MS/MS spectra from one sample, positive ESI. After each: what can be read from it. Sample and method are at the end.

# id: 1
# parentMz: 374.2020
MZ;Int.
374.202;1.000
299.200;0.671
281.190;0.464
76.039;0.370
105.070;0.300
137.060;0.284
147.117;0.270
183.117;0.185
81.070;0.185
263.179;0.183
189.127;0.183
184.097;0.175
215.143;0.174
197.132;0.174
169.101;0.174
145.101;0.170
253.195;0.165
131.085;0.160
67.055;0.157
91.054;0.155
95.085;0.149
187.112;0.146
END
Fragments with one fitting formula: 169.101 C13H13+, 147.117 C11H15+, 145.101 C11H13+, 137.060 C8H9O2+, 105.070 C8H9+, 95.085 C7H11+, 91.054 C7H7+, 81.070 C6H9+, 76.039 C2H6NO2+, 67.055 C5H7+. tR 4.6 min.

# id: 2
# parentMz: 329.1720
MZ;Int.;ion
329.172;1.000;precursor
311.162;0.260;C18H24NaO3+ loss of H2O
85.028;0.190;C4H5O2+
149.060;0.131;C9H9O2+
93.070;0.121;C7H9+
185.132;0.114;C14H17+
81.070;0.093;C6H9+
105.070;0.088;C8H9+
129.070;0.087;C10H9+
131.085;0.086;
117.070;0.086;C9H9+
121.065;0.082;C8H9O+
199.111;0.082;C14H15O+
143.085;0.077;C11H11+
185.096;0.076;C13H13O+
91.054;0.076;C7H7+
145.101;0.074;C11H13+
157.101;0.071;C12H13+
101.060;0.068;C5H9O2+
69.070;0.067;C5H9+
119.085;0.066;C9H11+
67.054;0.065;C5H7+
END
Best ion formula, uncertain: C18H26NaO4+. This scan alone may not settle the call. Confidence 0.75. tR 4.7 min.

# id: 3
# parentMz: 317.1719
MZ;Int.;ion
317.172;1.000;precursor
299.200;0.330;
131.085;0.225;
117.070;0.185;C9H9+
91.054;0.180;C7H7+
105.070;0.172;C8H9+
145.101;0.168;C11H13+
93.070;0.167;C7H9+
97.065;0.167;C6H9O+
67.054;0.164;C5H7+
143.085;0.161;C11H11+
209.078;0.158;C9H14NaO4+
119.085;0.154;C9H11+
81.070;0.150;C6H9+
169.101;0.139;C13H13+
129.070;0.133;C10H9+
281.189;0.130;
95.085;0.126;C7H11+
79.054;0.126;C6H7+
187.148;0.124;C14H19+
69.070;0.107;C5H9+
171.117;0.104;C13H15+
END
Ion formula C17H26NaO4+; adduct and structure open. This ion alone may not settle the call. Confidence 0.97. tR 4.8 min.

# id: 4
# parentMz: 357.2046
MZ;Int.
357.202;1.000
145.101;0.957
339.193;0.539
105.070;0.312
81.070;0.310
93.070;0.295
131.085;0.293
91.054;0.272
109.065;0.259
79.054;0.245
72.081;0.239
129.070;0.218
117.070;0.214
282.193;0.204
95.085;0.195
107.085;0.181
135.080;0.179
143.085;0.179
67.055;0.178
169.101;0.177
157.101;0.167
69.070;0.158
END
Neutral losses: H2O to 339.193. Fragments with one fitting formula: 169.101 C13H13+, 157.101 C12H13+, 145.101 C11H13+, 143.085 C11H11+, 135.080 C9H11O+, 129.070 C10H9+, 117.070 C9H9+, 109.065 C7H9O+, 107.085 C8H11+, 105.070 C8H9+, 95.085 C7H11+, 93.070 C7H9+, 91.054 C7H7+, 81.070 C6H9+, 79.054 C6H7+, 72.081 C4H10N+, 69.070 C5H9+, 67.055 C5H7+. Tentative formulas, best first: C16H30N4O3P+ (100% of fragment height). tR 4.8 min.

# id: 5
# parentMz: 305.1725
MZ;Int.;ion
305.173;1.000;precursor
213.163;0.701;C16H21+ loss of H5NaO4
105.070;0.585;C8H9+
119.085;0.576;C9H11+
91.054;0.563;C7H7+
81.070;0.539;C6H9+
57.034;0.450;C3H5O+
157.101;0.444;C12H13+
93.070;0.435;C7H9+
79.054;0.428;C6H7+
67.054;0.402;C5H7+
133.101;0.393;C10H13+
95.085;0.391;C7H11+
131.085;0.356;
145.101;0.351;C11H13+
107.085;0.344;C8H11+
117.070;0.338;C9H9+
171.117;0.327;C13H15+
129.070;0.325;C10H9+
121.101;0.317;C9H13+
143.085;0.305;C11H11+
147.117;0.279;C11H15+
END
Best ion formula, uncertain: C16H26NaO4+. This ion alone may not settle the call. Confidence 0.62. tR 4.8 min.

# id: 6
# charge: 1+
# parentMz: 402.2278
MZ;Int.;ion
162.019;1.000;
402.230;0.152;precursor
384.217;0.100;C18H35NNaO4S+ loss of H2O
END
Best ion formula, uncertain: C18H37NNaO5S+. Confidence 0.88. tR 4.8 min.

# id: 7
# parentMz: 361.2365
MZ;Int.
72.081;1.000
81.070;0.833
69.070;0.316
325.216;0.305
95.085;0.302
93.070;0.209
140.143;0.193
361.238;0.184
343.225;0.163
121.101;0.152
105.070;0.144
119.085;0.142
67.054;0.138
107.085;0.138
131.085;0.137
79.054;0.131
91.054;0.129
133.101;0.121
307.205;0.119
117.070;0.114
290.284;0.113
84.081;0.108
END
Neutral losses: H2O to 343.225, 2 H2O to 325.216, 3 H2O to 307.205. Fragments with one fitting formula: 140.143 C9H18N+, 133.101 C10H13+, 121.101 C9H13+, 119.085 C9H11+, 117.070 C9H9+, 107.085 C8H11+, 105.070 C8H9+, 95.085 C7H11+, 93.070 C7H9+, 91.054 C7H7+, 84.081 C5H10N+, 81.070 C6H9+, 79.054 C6H7+, 72.081 C4H10N+, 69.070 C5H9+, 67.054 C5H7+. tR 4.9 min.

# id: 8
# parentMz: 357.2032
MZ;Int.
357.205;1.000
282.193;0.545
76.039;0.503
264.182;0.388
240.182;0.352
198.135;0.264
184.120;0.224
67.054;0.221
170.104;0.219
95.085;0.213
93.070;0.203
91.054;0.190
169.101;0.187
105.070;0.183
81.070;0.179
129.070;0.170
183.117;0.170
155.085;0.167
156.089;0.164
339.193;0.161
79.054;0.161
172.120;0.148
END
Neutral losses: H2O to 339.193. Fragments with one fitting formula: 155.085 C12H11+, 129.070 C10H9+, 105.070 C8H9+, 95.085 C7H11+, 93.070 C7H9+, 91.054 C7H7+, 81.070 C6H9+, 79.054 C6H7+, 76.039 C2H6NO2+, 67.054 C5H7+. tR 5.2 min.

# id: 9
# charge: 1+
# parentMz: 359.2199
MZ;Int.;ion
341.209;1.000;
359.219;0.745;precursor
323.198;0.251;
81.070;0.192;C6H9+
91.054;0.161;C7H7+
131.085;0.159;
93.070;0.159;C7H9+
105.070;0.158;C8H9+
119.085;0.140;C9H11+
129.070;0.138;C10H9+
79.054;0.132;C6H7+
143.085;0.122;C11H11+
69.070;0.117;C5H9+
145.101;0.116;C11H13+
95.085;0.116;C7H11+
169.101;0.114;C13H13+
109.064;0.114;C7H9O+
117.069;0.111;C9H9+
67.054;0.110;C5H7+
133.101;0.091;C10H13+
157.101;0.088;C12H13+
107.049;0.087;C7H7O+
END
Likely formula C22H30O4 ([M+H]+, ion C22H31O4+). Confidence 0.89. tR 5.2 min.
Chance of each structure for C22H30O4 [M+H]+: Canrenoic acid, CC12CCC(=O)C=C1C=CC1C2CCC2(C)C1CCC2(O)CCC(=O)O, p=19% | not listed, p=81%

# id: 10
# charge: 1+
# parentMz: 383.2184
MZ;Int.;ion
365.208;1.000;C22H30NaO3+ loss of H2O
383.219;0.870;precursor
257.114;0.675;C14H18NaO3+
347.197;0.185;
END
[M+Na]+ of C22H32O4; best candidate, uncertain: Iloprost, CC#CCC(C)C(O)C=CC1C(O)CC2CC(=CCCCC(=O)O)CC21. Confidence 0.65. tR 5.3 min.
Chance of each structure for C22H32O4 [M+Na]+: Iloprost, CC#CCC(C)C(O)C=CC1C(O)CC2CC(=CCCCC(=O)O)CC21, p=65% | O=C(O)CCCC=C1CC2CC(O)C(C#CC(O)C3CCCCC3)C2C1, p=11% | CC#CCC(C)CC=C(O)C1C(O)CC2C=C(CCCCC(=O)O)CC21, p=4% | O=C(O)CCCC=C1CC2C1CCC(O)C2C#CCC1(O)CCCCC1, p=4% | not listed, p=16%

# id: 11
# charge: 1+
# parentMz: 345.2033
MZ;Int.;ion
345.202;1.000;precursor
313.178;0.142;C18H26NaO3+ loss of CH4O
105.070;0.139;C8H9+
327.228;0.137;
81.070;0.124;C6H9+
131.085;0.110;
91.054;0.108;C7H7+
69.070;0.098;C5H9+
119.085;0.094;C9H11+
79.054;0.092;C6H7+
67.055;0.092;C5H7+
93.070;0.091;C7H9+
117.070;0.088;C9H9+
95.085;0.087;C7H11+
129.070;0.079;C10H9+
145.101;0.075;C11H13+
97.065;0.069;C6H9O+
133.101;0.064;C10H13+
143.085;0.063;C11H11+
157.101;0.061;C12H13+
155.085;0.059;C12H11+
107.085;0.059;C8H11+
END
Best ion formula, uncertain: C19H30NaO4+. This ion alone may not settle the call. Confidence 0.83. tR 5.4 min.

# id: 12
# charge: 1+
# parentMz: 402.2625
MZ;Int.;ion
120.065;1.000;C4H10NO3+
402.262;0.697;precursor
74.060;0.398;C3H8NO+
102.055;0.386;C4H8NO2+
283.205;0.313;C20H27O+
140.037;0.302;
105.070;0.221;C8H9+
93.070;0.205;C7H9+
79.054;0.191;C6H7+
265.195;0.183;C20H25+
199.148;0.168;C15H19+
131.085;0.165;
67.054;0.165;C5H7+
81.070;0.160;C6H9+
91.054;0.152;C7H7+
171.116;0.148;C13H15+
157.101;0.145;C12H13+
241.195;0.144;C18H25+
121.101;0.141;C9H13+
95.085;0.139;C7H11+
143.085;0.133;C11H11+
117.070;0.122;C9H9+
END
Best ion formula, uncertain: C24H36NO4+. Confidence 0.84. tR 5.5 min.

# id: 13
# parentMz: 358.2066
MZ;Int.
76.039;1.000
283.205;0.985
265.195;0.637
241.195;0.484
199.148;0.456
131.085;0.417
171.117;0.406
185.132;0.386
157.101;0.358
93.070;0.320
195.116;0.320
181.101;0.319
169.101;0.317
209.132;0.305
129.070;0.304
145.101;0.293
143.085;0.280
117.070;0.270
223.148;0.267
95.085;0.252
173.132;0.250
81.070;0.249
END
Fragments with one fitting formula: 157.101 C12H13+, 145.101 C11H13+, 143.085 C11H11+, 129.070 C10H9+, 117.070 C9H9+, 95.085 C7H11+, 93.070 C7H9+, 81.070 C6H9+, 76.039 C2H6NO2+. tR 5.5 min.

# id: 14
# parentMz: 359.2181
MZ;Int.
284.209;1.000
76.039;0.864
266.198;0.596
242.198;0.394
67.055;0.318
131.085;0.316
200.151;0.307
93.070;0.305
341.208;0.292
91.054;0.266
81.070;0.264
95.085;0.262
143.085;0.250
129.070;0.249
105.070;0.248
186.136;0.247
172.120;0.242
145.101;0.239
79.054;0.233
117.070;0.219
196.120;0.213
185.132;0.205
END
Neutral losses: H2O to 341.208. Tentative formulas, best first: C17H31N2O6+ (100% of fragment height). The first would be C17H30N2O6 as [M+H]+. Assuming C17H31N2O6+: fragments: 341.208 C17H29N2O5+, 185.132 C14H17+, 145.101 C11H13+, 143.085 C11H11+, 129.070 C10H9+, 117.070 C9H9+, 105.070 C8H9+, 95.085 C7H11+, 93.070 C7H9+, 91.054 C7H7+, 81.070 C6H9+, 79.054 C6H7+, 76.039 C2H6NO2+, 67.055 C5H7+. tR 5.6 min.

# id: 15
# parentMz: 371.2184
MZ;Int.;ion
339.193;1.000;C20H28NaO3+ loss of CH4O
371.220;0.811;precursor
268.263;0.202;
79.054;0.133;C6H7+
321.182;0.120;
91.054;0.112;C7H7+
93.070;0.100;C7H9+
67.055;0.094;C5H7+
105.070;0.091;C8H9+
279.210;0.089;C21H27+ loss of H5NaO4
353.209;0.088;C21H30NaO3+ loss of H2O
117.070;0.084;C9H9+
131.085;0.083;
81.070;0.082;C6H9+
205.083;0.079;C10H14NaO3+
95.085;0.078;C7H11+
129.070;0.076;C10H9+
119.086;0.072;C9H11+
107.085;0.066;C8H11+
145.101;0.065;C11H13+
155.085;0.065;C12H11+
69.070;0.054;C5H9+
END
Likely formula C21H32O4 ([M+Na]+, ion C21H32NaO4+). Confidence 0.82. tR 5.6 min.
Chance of each structure for C21H32O4 [M+Na]+: Ataprost, O=C(O)CCCC=C1CC2CC(O)C(C=CC(O)C3CCCC3)C2C1, p=11% | not listed, p=89%

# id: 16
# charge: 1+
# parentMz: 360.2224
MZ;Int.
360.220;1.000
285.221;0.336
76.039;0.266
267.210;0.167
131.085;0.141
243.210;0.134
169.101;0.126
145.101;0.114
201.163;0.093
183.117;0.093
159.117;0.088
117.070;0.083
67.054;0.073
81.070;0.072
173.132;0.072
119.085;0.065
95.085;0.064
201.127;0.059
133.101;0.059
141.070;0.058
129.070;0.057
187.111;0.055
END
Fragments with one fitting formula: 159.117 C12H15+, 145.101 C11H13+, 141.070 C11H9+, 133.101 C10H13+, 129.070 C10H9+, 119.085 C9H11+, 117.070 C9H9+, 95.085 C7H11+, 81.070 C6H9+, 76.039 C2H6NO2+, 67.054 C5H7+. tR 5.8 min.

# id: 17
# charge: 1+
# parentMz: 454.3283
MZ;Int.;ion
104.107;1.000;C5H14NO+
184.073;0.129;C5H15NO4P+
454.329;0.116;precursor
86.096;0.113;C5H12N+
125.000;0.060;C2H6O4P+
60.081;0.043;C3H10N+
END
Probably LPC O-14:0, C22H48NO6P, as [M+H]+. Confidence 0.81. tR 5.8 min.

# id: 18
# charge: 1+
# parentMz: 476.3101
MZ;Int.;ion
104.107;1.000;C5H14NO+
417.237;0.659;C19H39NaO6P+ loss of C3H9N
86.096;0.222;C5H12N+
476.309;0.145;precursor
146.981;0.071;C2H5NaO4P+
END
Probably LPC O-14:0, C22H48NO6P, as [M+Na]+. Confidence 0.83. tR 5.8 min.

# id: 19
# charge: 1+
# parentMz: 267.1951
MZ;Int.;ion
71.086;1.000;C5H11+
99.080;0.668;C6H11O+
151.112;0.269;C10H15O+
149.096;0.197;C10H13O+
249.185;0.137;C16H25O2+ loss of H2O
133.101;0.115;C10H13+
81.070;0.099;C6H9+
95.085;0.096;C7H11+
123.080;0.094;C8H11O+
67.054;0.089;C5H7+
91.054;0.085;C7H7+
107.049;0.080;C7H7O+
93.070;0.078;C7H9+
207.174;0.064;C14H23O+ loss of C2H4O2
55.055;0.061;C4H7+
135.080;0.061;C9H11O+
83.086;0.060;C6H11+
79.054;0.058;C6H7+
137.096;0.056;C9H13O+
161.096;0.056;
121.101;0.055;C9H13+
107.085;0.053;C8H11+
END
Tentatively the lipid FA 16:3;O (C16H26O3, [M+H]+). Confidence 0.58. tR 5.9 min.

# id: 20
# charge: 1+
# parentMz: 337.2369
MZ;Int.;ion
337.236;1.000;precursor
81.070;0.430;C6H9+
95.085;0.347;C7H11+
319.222;0.312;
301.215;0.307;C20H29O2+ loss of 2 H2O
93.070;0.306;C7H9+
107.085;0.263;C8H11+
67.054;0.249;C5H7+
121.101;0.228;C9H13+
119.085;0.219;C9H11+
69.070;0.212;C5H9+
133.101;0.204;C10H13+
79.054;0.201;C6H7+
135.117;0.201;C10H15+
105.070;0.192;C8H9+
131.085;0.190;
149.132;0.173;C11H17+
91.054;0.161;C7H7+
135.080;0.157;C9H11O+
117.070;0.150;C9H9+
109.101;0.135;C8H13+
69.034;0.133;C4H5O+
END
Likely formula C20H32O4 ([M+H]+, ion C20H33O4+). Confidence 0.74. tR 5.9 min.
Chance of each structure for C20H32O4 [M+H]+: PGB1, CCCCCC(O)C=CC1=C(CCCCCCC(=O)O)C(=O)CC1, p=11% | not listed, p=89%

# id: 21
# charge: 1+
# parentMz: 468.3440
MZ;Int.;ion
104.107;1.000;C5H14NO+
468.344;0.134;precursor
184.073;0.120;C5H15NO4P+
86.096;0.107;C5H12N+
232.075;0.063;
125.000;0.060;C2H6O4P+
60.081;0.041;C3H10N+
END
Probably LPC O-15:0, C23H50NO6P, as [M+H]+. Confidence 0.82. tR 6.1 min.

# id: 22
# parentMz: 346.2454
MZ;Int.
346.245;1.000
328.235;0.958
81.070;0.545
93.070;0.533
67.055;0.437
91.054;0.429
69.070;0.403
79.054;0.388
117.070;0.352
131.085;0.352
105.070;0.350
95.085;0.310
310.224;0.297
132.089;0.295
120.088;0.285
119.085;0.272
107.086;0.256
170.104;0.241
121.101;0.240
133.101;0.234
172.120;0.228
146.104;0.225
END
Ion formula C22H33O3+; adduct and structure open. The selected precursor is its M+1 isotope peak. Confidence 0.98. tR 6.2 min.

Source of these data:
Source given for the study: environmental samples
Mass spectrometer: Q Exactive
Sample: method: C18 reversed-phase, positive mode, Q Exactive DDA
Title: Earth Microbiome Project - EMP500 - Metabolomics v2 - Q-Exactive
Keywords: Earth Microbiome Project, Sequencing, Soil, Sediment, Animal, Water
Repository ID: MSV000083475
